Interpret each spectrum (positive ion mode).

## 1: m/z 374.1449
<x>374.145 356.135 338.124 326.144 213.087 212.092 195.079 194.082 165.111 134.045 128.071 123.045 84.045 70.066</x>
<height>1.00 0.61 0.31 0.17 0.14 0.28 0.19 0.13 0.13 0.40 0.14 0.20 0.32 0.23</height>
<ann>"C16H24NO9+ (precursor)" "C16H22NO8+ loss of H2O" "C16H20NO7+ loss of 2 H2O" "" "" "C10H14NO4+ loss of C6H10O5" "" "C10H12NO3+ loss of C6H12O6" "" "C4H8NO4+" "C6H10NO2+" "C7H7O2+" "C4H6NO+" "C4H8N+"</ann>
Interpretation: Ion formula probably C16H24NO9+. This scan alone may not settle the call. Eluted at 4.8 min.

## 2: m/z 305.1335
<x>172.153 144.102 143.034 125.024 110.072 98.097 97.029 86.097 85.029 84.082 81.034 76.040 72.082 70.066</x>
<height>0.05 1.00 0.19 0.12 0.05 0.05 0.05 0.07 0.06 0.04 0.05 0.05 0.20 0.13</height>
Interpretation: Ranked ion formulas (unconfirmed): C12H21N2O7+ 0.87. The first would be C12H20N2O7 as [M+H]+. If C12H21N2O7+: main product ions: 144.102 C7H14NO2+, 143.034 C6H7O4+, 125.024 C6H5O3+, 98.097 C6H12N+, 97.029 C5H5O2+, 86.097 C5H12N+, 85.029 C4H5O2+, 84.082 C5H10N+, 81.034 C5H5O+, 76.040 C2H6NO2+, 72.082 C4H10N+, 70.066 C4H8N+. Eluted at 4.8 min.

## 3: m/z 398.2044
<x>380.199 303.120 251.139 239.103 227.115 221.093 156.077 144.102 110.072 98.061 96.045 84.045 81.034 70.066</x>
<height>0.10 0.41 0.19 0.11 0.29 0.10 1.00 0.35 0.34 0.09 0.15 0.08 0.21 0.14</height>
<ann>"" "" "C11H17N5O2+•" "C11H15N2O4+ loss of C6H13N3O2" "C9H15N4O3+ loss of C8H13NO3" "C11H13N2O3+ loss of C6H15N3O3" "C6H10N3O2+" "C7H14NO2+" "C5H8N3+" "C5H8NO+" "C5H6NO+" "C4H6NO+" "C5H5O+" "C4H8N+"</ann>
Interpretation: Ion C17H28N5O6+, likely [M+H]+ of C17H27N5O6; structure open. Eluted at 4.8 min.

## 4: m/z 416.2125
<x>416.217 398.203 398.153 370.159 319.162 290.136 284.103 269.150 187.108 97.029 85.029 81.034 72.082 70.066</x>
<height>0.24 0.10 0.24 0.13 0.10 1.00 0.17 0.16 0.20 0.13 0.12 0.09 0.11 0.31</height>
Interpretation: Neutral losses: H2O to 398.203. Small ions: 97.029 C5H5O2+, 85.029 C4H5O2+, 81.034 C5H5O+, 72.082 C4H10N+, 70.066 C4H8N+. Often a marker: 70.066 (proline immonium); isomers are possible. Eluted at 4.8 min.

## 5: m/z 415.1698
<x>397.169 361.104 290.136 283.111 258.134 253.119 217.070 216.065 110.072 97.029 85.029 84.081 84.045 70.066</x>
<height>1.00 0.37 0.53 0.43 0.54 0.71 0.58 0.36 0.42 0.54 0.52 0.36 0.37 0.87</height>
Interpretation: Neutral losses: C6H10O5 to 253.119. Small ions: 110.072 C5H8N3+, 97.029 C5H5O2+, 85.029 C4H5O2+, 84.081 C5H10N+, 84.045 C4H6NO+. Often a marker: 110.072 (histidine immonium), 84.081 (lysine or pipecolate immonium), 84.045 (glutamate or glutamine fragment); isomers are possible. Eluted at 4.8 min.

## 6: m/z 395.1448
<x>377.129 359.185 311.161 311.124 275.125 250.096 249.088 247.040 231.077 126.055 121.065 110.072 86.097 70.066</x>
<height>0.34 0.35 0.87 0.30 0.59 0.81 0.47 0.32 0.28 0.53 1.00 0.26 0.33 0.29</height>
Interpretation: Ranked ion formulas (unconfirmed): C18H23N2O8+ 0.53. The first would be C18H22N2O8 as [M+H]+. If C18H23N2O8+: peaks explained: 311.161 C15H23N2O5+, 275.125 C11H19N2O6+, 249.088 C12H13N2O4+, 231.077 C12H11N2O3+, 126.055 C6H8NO2+, 121.065 C8H9O+, 86.097 C5H12N+, 70.066 C4H8N+. Neutral losses: C6H10O4 to 249.088. Eluted at 4.8 min.

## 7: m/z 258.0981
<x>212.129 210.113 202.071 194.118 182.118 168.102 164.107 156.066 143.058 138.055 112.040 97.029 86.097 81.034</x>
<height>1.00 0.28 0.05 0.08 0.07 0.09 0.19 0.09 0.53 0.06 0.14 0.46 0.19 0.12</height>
<ann>"" "" "C8H12NO5+ loss of C3H4O" "" "" "C9H14NO2+ loss of C2H2O4" "" "C7H10NO3+ loss of C4H6O3" "" "C7H8NO2+ loss of C4H8O4" "C5H6NO2+ loss of C6H10O4" "C5H5O2+ loss of C6H11NO4" "C5H12N+ loss of C6H4O6" "C5H5O+ loss of C6H11NO5"</ann>
Interpretation: Ion formula probably C11H16NO6+. This ion alone may not settle the call. Eluted at 4.8 min.

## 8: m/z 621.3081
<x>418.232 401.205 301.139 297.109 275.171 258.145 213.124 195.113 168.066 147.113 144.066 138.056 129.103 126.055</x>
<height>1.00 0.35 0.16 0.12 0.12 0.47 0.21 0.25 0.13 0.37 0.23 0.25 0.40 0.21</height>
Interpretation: Neutral losses: C8H13NO5 to 418.232. Small ions: 168.066 C8H10NO3+, 147.113 C6H15N2O2+, 144.066 C6H10NO3+, 138.056 C7H8NO2+, 129.103 C6H13N2O+, 126.055 C6H8NO2+. Eluted at 4.8 min.

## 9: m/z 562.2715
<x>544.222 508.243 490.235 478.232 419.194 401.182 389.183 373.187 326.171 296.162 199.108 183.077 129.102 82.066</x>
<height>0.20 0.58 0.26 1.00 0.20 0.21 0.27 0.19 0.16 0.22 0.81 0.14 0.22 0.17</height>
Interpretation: Ranked ion formulas (unconfirmed): C23H40N5O11+ 0.22. Neutral losses: 3 H2O to 508.243. Small ions: 129.102 C6H13N2O+, 82.066 C5H8N+. Eluted at 4.8 min.

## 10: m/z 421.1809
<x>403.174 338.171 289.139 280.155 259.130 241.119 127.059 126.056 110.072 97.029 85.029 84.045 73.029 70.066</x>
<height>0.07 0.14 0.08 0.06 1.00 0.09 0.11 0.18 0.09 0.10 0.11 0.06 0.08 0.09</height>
<ann>"C17H27N2O9+ loss of H2O" "" "" "C15H22NO4+ loss of C2H7NO6" "C11H19N2O5+ loss of C6H10O5" "C11H17N2O4+ loss of C6H12O6" "" "C6H8NO2+" "" "C5H5O2+" "C4H5O2+" "C4H6NO+" "C3H5O2+" "C4H8N+"</ann>
Interpretation: Ion C17H29N2O10+, likely [M+H]+ of C17H28N2O10; structure open. Eluted at 4.8 min.

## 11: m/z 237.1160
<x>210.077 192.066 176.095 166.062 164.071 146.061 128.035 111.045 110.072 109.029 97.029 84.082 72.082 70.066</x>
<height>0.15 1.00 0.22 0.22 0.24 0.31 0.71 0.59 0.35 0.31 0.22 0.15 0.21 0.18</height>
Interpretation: Small ions: 110.072 C5H8N3+, 84.082 C5H10N+, 72.082 C4H10N+, 70.066 C4H8N+. Often a marker: 110.072 (histidine immonium), 84.082 (lysine or pipecolate immonium), 70.066 (proline immonium); isomers are possible. Eluted at 4.8 min.

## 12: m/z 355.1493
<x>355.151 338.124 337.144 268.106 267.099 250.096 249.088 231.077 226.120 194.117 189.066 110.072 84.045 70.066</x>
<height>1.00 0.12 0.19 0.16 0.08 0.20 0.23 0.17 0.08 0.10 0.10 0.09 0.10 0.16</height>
<ann>"C16H23N2O7+ (precursor)" "" "" "C12H16N2O5+•" "C12H15N2O5+ loss of C4H8O2" "C12H14N2O4+•" "C12H13N2O4+ loss of C4H10O3" "" "C12H18O4+•" "" "C10H9N2O2+ loss of C6H14O5" "" "C4H6NO+" "C4H8N+"</ann>
Interpretation: Ion formula probably C16H23N2O7+. This ion alone may not settle the call. Eluted at 4.8 min.

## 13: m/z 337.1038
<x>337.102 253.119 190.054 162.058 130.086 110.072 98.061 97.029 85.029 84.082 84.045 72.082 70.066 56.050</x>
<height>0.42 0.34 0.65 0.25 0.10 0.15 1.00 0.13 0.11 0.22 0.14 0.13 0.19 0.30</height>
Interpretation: Ranked ion formulas (unconfirmed): C15H17N2O7+ 0.41. Small ions: 110.072 C5H8N3+, 98.061 C5H8NO+, 97.029 C5H5O2+, 85.029 C4H5O2+, 84.082 C5H10N+, 84.045 C4H6NO+, 72.082 C4H10N+, 70.066 C4H8N+, 56.050 C3H6N+. Often a marker: 110.072 (histidine immonium), 84.082 (lysine or pipecolate immonium), 70.066 (proline immonium); isomers are possible. Eluted at 4.8 min.

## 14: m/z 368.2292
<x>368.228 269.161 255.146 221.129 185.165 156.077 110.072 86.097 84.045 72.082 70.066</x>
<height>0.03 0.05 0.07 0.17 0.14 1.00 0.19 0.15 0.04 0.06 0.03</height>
<ann>"C17H30N5O4+ (precursor)" "C12H21N4O3+ loss of C5H9NO" "C11H19N4O3+ loss of C6H11NO" "C12H17N2O2+ loss of C5H13N3O2" "C10H21N2O+ loss of C7H9N3O3" "C6H10N3O2+" "C5H8N3+" "C5H12N+" "" "C4H10N+" ""</ann>
Interpretation: Ion C17H30N5O4+, likely [M+H]+ of C17H29N5O4; structure open. Class: Polypeptides. Eluted at 4.8 min.
Structure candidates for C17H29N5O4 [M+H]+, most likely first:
30% CCC(C)C(N)C(=O)NC(C(=O)NC(Cc1cnc[nH]1)C(=O)O)C(C)C
3% CC(C)CC(N)C(=O)NC(C(=O)NC(Cc1cnc[nH]1)C(=O)O)C(C)C
67% not listed

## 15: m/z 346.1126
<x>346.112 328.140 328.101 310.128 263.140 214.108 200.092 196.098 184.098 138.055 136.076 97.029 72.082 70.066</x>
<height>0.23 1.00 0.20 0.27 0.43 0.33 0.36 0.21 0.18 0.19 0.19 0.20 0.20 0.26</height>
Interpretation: Small ions: 138.055 C7H8NO2+, 136.076 C8H10NO+, 97.029 C5H5O2+, 72.082 C4H10N+, 70.066 C4H8N+. Often a marker: 136.076 (tyrosine immonium), 70.066 (proline immonium); isomers are possible. Eluted at 4.8 min.

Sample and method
Source given for the study: cereal vinegar sediment (food)
MS platform: Q Exactive HF-X
Material: cereal vinegar sediment
Extract: 80% methanol
Method: positive mode, HSS T3, Q Exactive HF-X
Project: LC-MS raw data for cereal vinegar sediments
